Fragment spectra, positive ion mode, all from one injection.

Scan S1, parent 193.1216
top (> 50 %) at m/z 59.0490 [C3H7O+] / 193.1218 [C12H17O2+ (precursor)].
high (15–50 %) at m/z 46.0650 / 175.1477 / 135.1165 [C10H15+] / 57.0697 [C4H9+] / 133.1009.
mid (4–15 %) at m/z 147.1165 [C11H15+] / 137.0592 [C8H9O2+] / 87.0438 [C4H7O2+] / 175.1113 [C12H15O+] / 73.0282 [C3H5O2+] / 93.0695 [C7H9+] / 119.0852 [C9H11+] / 105.0695 [C8H9+] / 109.1009 [C8H13+] / 107.0854 [C8H11+] / 109.0643 [C7H9O+] / 81.0696 [C6H9+] / 95.0852 [C7H11+] / 57.0332 [C3H5O+] / 135.0801 [C9H11O+].
ID: Ion C12H17O2+, likely [M+H]+ of C12H16O2; structure open. Observed at 1577 s.

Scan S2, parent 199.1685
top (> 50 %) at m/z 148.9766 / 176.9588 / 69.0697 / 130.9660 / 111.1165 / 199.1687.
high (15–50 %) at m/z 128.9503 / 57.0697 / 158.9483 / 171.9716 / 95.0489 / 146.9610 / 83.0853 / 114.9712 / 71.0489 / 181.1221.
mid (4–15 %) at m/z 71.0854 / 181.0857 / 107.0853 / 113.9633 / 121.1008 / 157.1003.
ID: Ion C12H23O2+, likely [M+H]+ of C12H22O2; structure open. Much of the strong signal is not assigned to this ion. Observed at 1578 s.

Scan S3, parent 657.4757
top (> 50 %) at m/z 89.0594 [C4H9O2+] / 133.0855.
high (15–50 %) at m/z 87.0438 [C4H7O2+] / 73.0282 [C3H5O2+] / 99.0801 [C6H11O+].
mid (4–15 %) at m/z 177.1116 [C8H17O4+] / 117.0906 [C6H13O2+] / 85.0645 [C5H9O+] / 102.0671 / 129.0906 [C7H13O2+] / 87.0619 / 101.0593 [C5H9O2+] / 103.0750 [C5H11O2+] / 73.0646 [C4H9O+] / 124.0803 / 80.0541 / 109.0749 / 147.1012 [C7H15O3+] / 115.0749 [C6H11O2+] / 157.1219 [C9H17O2+] / 131.0699 [C6H11O3+] / 131.0881.
ID: Ion formula probably C33H69O12+. Likely class: Organooxygen compounds. Observed at 1578 s.

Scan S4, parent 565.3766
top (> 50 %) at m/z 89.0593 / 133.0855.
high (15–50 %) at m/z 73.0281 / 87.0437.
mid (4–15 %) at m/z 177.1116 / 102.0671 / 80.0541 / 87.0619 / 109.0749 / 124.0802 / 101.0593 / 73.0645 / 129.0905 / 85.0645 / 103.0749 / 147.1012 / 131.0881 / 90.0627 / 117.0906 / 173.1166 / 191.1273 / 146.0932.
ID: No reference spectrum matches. No confident formula. By mass alone: 147.1012 C7H15O3+, 129.0905 C7H13O2+, 103.0749 C5H11O2+, 101.0593 C5H9O2+, 89.0593 C4H9O2+, 87.0437 C4H7O2+, 85.0645 C5H9O+, 73.0645 C4H9O+, 73.0281 C3H5O2+. Often a marker: 89.0593 (polyethylene glycol unit); isomers are possible. Observed at 1581 s.

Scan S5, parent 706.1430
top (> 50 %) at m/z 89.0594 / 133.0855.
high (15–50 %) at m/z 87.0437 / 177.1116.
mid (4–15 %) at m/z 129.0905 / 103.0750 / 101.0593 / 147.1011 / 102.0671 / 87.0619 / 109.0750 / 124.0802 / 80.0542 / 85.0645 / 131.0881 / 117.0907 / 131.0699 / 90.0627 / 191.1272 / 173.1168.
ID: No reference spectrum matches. Tentative formulas, best first: C27H32NO21+ (score 0.71, explains 78%). Under C27H32NO21+: peaks explained: 191.1272 C9H19O4+, 177.1116 C8H17O4+, 173.1168 C9H17O3+, 147.1011 C7H15O3+, 131.0699 C6H11O3+, 129.0905 C7H13O2+, 117.0907 C6H13O2+, 103.0750 C5H11O2+, 101.0593 C5H9O2+, 89.0594 C4H9O2+, 87.0437 C4H7O2+, 85.0645 C5H9O+. Observed at 1582 s.

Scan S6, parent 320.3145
top (> 50 %) at m/z 89.0594.
high (15–50 %) at m/z 57.0697 [C4H9+] / 71.0853 [C5H11+] / 85.1009 [C6H13+] / 151.0960 / 171.1374 [C10H19O2+] / 133.0855.
mid (4–15 %) at m/z 59.0490 [C3H7O+] / 90.0627 / 107.0699 [C4H11O3+] / 101.0593 [C5H9O2+].
ID: Ion formula probably C18H42NO3+. Observed at 1582 s.
Ranked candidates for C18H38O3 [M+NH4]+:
2-(2-tetradecoxyethoxy)ethanol, CCCCCCCCCCCCCCOCCOCCO (23%)
not listed (77%)

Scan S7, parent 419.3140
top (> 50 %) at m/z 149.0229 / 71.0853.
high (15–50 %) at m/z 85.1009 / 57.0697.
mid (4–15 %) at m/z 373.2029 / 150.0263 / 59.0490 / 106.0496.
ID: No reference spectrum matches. Tentative formulas, best first: C26H43O4+ (score 0.76, explains 71%). Under C26H43O4+: fragment formulas: 149.0229 C8H5O3+, 85.1009 C6H13+, 71.0853 C5H11+, 59.0490 C3H7O+, 57.0697 C4H9+. Observed at 1582 s.

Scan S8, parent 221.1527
top (> 50 %) at m/z 144.9816 / 221.1529 [C14H21O2+ (precursor)].
high (15–50 %) at m/z 57.0697 [C4H9+] / 193.1581 [C13H21O+] / 87.0437 [C4H7O2+] / 59.0489 [C3H7O+] / 111.0801 [C7H11O+] / 145.9657 / 175.1476 [C13H19+] / 165.0906 [C10H13O2+] / 203.1787 / 162.9922 / 153.0905 [C9H13O2+] / 109.1008 [C8H13+].
mid (4–15 %) at m/z 137.0956 [C9H13O+] / 107.0850 [C8H11+] / 203.1425 [C14H19O+] / 132.9817 / 133.1008 / 147.1163 [C11H15+] / 130.9660 / 135.1164 [C10H15+].
ID: Ion C14H21O2+, likely [M+H]+ of C14H20O2; structure open. Observed at 1583 s.

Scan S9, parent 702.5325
top (> 50 %) at m/z 89.0593 [C4H9O2+] / 133.0855.
high (15–50 %) at m/z 99.0800 [C6H11O+] / 87.0437 [C4H7O2+] / 117.0906 [C6H13O2+] / 157.1218 [C9H17O2+] / 177.1116 [C8H17O4+] / 85.0645 [C5H9O+].
mid (4–15 %) at m/z 115.0749 [C6H11O2+] / 101.0593 [C5H9O2+] / 129.0906 [C7H13O2+] / 143.1062 [C8H15O2+] / 81.0696 [C6H9+] / 215.1636 [C12H23O3+] / 175.1323 [C9H19O3+] / 155.1062 [C9H15O2+] / 102.0670 / 147.1012 [C7H15O3+] / 103.0750 [C5H11O2+] / 127.1113 [C8H15O+] / 80.0541 / 124.0802.
ID: Ion C35H76NO12+, likely [M+NH4]+ of C35H72O12; structure open. Observed at 1586 s.

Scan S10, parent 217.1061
top (> 50 %) at m/z 173.0803 [C8H13O4+] / 217.1064 [C10H17O5+ (precursor)] / 155.0698 [C8H11O3+] / 170.1534 / 199.1476 / 111.0436 [C6H7O2+].
high (15–50 %) at m/z 90.0545 / 57.0697 [C4H9+] / 159.1162 / 89.0594 [C4H9O2+] / 101.0594 [C5H9O2+] / 143.0852 / 105.0695 [C8H9+] / 71.0489 [C4H7O+] / 129.0542 [C6H9O3+] / 119.0850 [C9H11+] / 157.1003.
mid (4–15 %) at m/z 72.0442 / 73.0645 [C4H9O+] / 145.1009 / 199.0963 [C10H15O4+] / 161.0957.
ID: Tentatively Lactone G (AA-DEG), O=C1CCCCC(=O)OCCOCCO1 or a related isomer (C10H16O5, [M+H]+). Observed at 1586 s.
Ranked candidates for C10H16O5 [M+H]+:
Lactone G (AA-DEG), O=C1CCCCC(=O)OCCOCCO1 (25%)
not listed (75%)

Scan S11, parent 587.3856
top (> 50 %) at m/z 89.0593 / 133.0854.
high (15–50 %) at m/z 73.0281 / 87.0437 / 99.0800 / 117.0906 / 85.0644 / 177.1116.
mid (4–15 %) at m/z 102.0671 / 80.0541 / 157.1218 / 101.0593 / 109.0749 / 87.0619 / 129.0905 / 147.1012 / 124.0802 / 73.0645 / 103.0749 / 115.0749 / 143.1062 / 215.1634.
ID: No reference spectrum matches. No confident formula. By mass alone: 157.1218 C9H17O2+, 147.1012 C7H15O3+, 143.1062 C8H15O2+, 129.0905 C7H13O2+, 117.0906 C6H13O2+, 115.0749 C6H11O2+, 103.0749 C5H11O2+, 101.0593 C5H9O2+, 99.0800 C6H11O+, 89.0593 C4H9O2+, 87.0437 C4H7O2+, 85.0644 C5H9O+, 73.0645 C4H9O+, 73.0281 C3H5O2+. Often a marker: 89.0593 (polyethylene glycol unit); isomers are possible. Observed at 1587 s.

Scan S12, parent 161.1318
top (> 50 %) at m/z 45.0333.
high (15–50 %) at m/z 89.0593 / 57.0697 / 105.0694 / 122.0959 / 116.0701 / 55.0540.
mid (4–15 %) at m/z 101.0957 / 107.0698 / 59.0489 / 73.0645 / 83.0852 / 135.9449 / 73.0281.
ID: Ion formula C12H17+; adduct and structure open. Another ion of the same compound would help confirm this. Much of the strong signal is not assigned to this ion. Observed at 1587 s.

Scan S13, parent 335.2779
top (> 50 %) at m/z 89.0593.
high (15–50 %) at m/z 151.0960 [C6H15O4+] / 133.0855 / 57.0697 [C4H9+] / 71.0853 [C5H11+] / 85.1008 [C6H13+].
mid (4–15 %) at m/z 87.0437 [C4H7O2+] / 59.0490 [C3H7O+] / 228.2035 / 99.1165 [C7H15+] / 107.0698 [C4H11O3+] / 195.1219 [C8H19O5+] / 73.0282 [C3H5O2+].
ID: Tentatively 2-[2-[2-(2-decoxyethoxy)ethoxy]ethoxy]ethanol, CCCCCCCCCCOCCOCCOCCOCCO or a related isomer (C18H38O5, [M+H]+). Likely class: Organooxygen compounds. Observed at 1588 s.
Ranked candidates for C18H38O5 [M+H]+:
2-[2-[2-(2-decoxyethoxy)ethoxy]ethoxy]ethanol, CCCCCCCCCCOCCOCCOCCOCCO (68%)
not listed (32%)

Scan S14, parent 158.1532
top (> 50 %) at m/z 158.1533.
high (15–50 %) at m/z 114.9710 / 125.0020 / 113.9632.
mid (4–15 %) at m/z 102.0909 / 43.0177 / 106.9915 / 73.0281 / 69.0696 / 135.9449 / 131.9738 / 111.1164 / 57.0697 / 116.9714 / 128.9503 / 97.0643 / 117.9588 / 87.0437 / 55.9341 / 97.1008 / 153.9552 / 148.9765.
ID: Ion C9H20NO+, likely [M+H]+ of C9H19NO; structure open. Observed at 1590 s.

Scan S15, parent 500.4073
top (> 50 %) at m/z 89.0593.
high (15–50 %) at m/z 133.0854 / 73.0281 [C3H5O2+] / 59.0489 [C3H7O+] / 81.0696 [C6H9+] / 109.1009 [C8H13+] / 69.0696 [C5H9+] / 87.0437 [C4H7O2+] / 119.0851 [C9H11+] / 95.0850 [C7H11+] / 135.1163 [C10H15+] / 102.0672 / 80.0542 / 133.1006 / 121.1007 [C9H13+].
mid (4–15 %) at m/z 147.1165 [C11H15+] / 87.0620 / 201.1631 [C15H21+] / 123.1164 [C9H15+] / 107.0852 [C8H11+] / 299.0609 / 177.1116.
ID: Ion C32H54NO3+, likely [M+NH4]+ of C32H50O3; structure open. Observed at 1590 s.

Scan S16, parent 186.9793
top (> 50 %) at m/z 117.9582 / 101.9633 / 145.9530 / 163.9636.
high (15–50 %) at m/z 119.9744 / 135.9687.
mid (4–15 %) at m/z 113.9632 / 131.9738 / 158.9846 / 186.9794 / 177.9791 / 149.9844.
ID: Reads as inorganic or metal-containing ion. Observed at 1591 s.

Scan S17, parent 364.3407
top (> 50 %) at m/z 89.0594 / 87.0437 [C4H7O2+] / 151.0960 [C6H15O4+].
high (15–50 %) at m/z 74.0962 / 133.0854 / 71.0853 [C5H11+] / 57.0697 [C4H9+] / 85.1009 [C6H13+] / 59.0489 [C3H7O+].
mid (4–15 %) at m/z 101.0594 [C5H9O2+] / 171.1372 [C10H19O2+] / 319.2836 [C18H39O4+] / 107.0698 [C4H11O3+] / 195.1220 / 69.0697 [C5H9+] / 90.0628 / 227.2000 / 320.1884.
ID: Ion formula probably C20H46NO4+. Observed at 1592 s.

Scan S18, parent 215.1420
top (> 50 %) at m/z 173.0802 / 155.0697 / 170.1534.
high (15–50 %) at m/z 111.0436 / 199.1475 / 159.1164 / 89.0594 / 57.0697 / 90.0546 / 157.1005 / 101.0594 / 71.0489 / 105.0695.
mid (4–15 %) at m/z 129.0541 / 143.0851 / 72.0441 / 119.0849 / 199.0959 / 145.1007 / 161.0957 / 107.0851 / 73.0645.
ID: Ion formula C15H19O+; adduct and structure open. Another ion of the same compound would help confirm this. Much of the strong signal is not assigned to this ion. Observed at 1592 s.

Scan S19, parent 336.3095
top (> 50 %) at m/z 89.0594 / 151.0960 [C6H15O4+].
high (15–50 %) at m/z 87.0437 [C4H7O2+] / 133.0854 / 57.0697 [C4H9+] / 71.0853 [C5H11+] / 85.1009 [C6H13+] / 59.0489 [C3H7O+].
mid (4–15 %) at m/z 107.0698 [C4H11O3+].
ID: Tentatively Triethylene Glycol Monododecyl Ether, CCCCCCCCCCCCOCCOCCOCCO or a related isomer (C18H38O4, [M+NH4]+). Likely class: Organooxygen compounds. Observed at 1593 s.
Ranked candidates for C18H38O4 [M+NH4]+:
Triethylene Glycol Monododecyl Ether, CCCCCCCCCCCCOCCOCCOCCO (50%)
not listed (50%)

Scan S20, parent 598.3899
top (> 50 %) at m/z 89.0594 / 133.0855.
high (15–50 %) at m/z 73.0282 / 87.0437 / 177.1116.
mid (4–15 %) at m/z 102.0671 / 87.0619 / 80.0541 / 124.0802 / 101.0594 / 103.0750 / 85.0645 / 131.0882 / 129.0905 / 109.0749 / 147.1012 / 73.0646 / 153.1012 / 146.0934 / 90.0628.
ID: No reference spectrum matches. Tentative formulas, best first: C30H57NNaO9+ (score 0.08, explains 74%). By mass alone: 147.1012 C7H15O3+, 129.0905 C7H13O2+, 103.0750 C5H11O2+, 101.0594 C5H9O2+, 89.0594 C4H9O2+, 87.0437 C4H7O2+, 85.0645 C5H9O+, 73.0646 C4H9O+, 73.0282 C3H5O2+. Often a marker: 89.0594 (polyethylene glycol unit); isomers are possible. Observed at 1593 s.

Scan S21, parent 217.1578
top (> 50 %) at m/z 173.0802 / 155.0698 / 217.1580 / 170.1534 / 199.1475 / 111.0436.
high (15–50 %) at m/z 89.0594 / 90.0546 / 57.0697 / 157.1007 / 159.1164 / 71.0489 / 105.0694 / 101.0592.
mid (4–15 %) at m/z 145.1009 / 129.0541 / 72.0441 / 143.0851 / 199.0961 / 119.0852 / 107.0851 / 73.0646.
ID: Ion formula probably C15H21O+. Observed at 1593 s.

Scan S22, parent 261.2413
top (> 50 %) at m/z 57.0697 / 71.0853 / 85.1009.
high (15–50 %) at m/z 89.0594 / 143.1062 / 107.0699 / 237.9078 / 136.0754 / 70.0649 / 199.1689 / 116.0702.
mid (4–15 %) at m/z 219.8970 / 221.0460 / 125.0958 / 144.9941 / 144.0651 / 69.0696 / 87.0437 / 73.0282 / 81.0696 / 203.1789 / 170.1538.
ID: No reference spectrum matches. No confident formula. By mass alone: 107.0699 C4H11O3+, 89.0594 C4H9O2+, 85.1009 C6H13+, 71.0853 C5H11+, 57.0697 C4H9+. Often a marker: 89.0594 (polyethylene glycol unit); isomers are possible. Observed at 1594 s.

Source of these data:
Organism or sample type: Archangium primigenium
Mass spectrometer: Orbitrap Fusion
Method: Orbitrap Fusion
Title: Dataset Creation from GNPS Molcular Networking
